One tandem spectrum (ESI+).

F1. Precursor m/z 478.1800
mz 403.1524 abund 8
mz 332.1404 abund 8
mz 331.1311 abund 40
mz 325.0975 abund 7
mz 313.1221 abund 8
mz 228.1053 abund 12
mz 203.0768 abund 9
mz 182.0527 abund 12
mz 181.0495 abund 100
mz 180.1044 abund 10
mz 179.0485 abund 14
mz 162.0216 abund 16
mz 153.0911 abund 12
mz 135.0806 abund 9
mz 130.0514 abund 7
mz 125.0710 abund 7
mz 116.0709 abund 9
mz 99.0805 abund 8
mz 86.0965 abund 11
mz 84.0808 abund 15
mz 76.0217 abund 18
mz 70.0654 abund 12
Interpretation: Small ions: 116.0709 C5H10NO2+, 86.0965 C5H12N+, 84.0808 C5H10N+, 70.0654 C4H8N+. Possible markers: 84.0808 (lysine or pipecolate immonium). Eluted at 148 s.

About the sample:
Sample origin: Homo sapiens
MS platform: Q Exactive
Preparation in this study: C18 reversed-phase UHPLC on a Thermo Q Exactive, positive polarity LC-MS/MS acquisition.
Sample metadata: material: feces; method: C18 RP-UHPLC, positive mode, Q Exactive
Title: ONR HumanStudy
MassIVE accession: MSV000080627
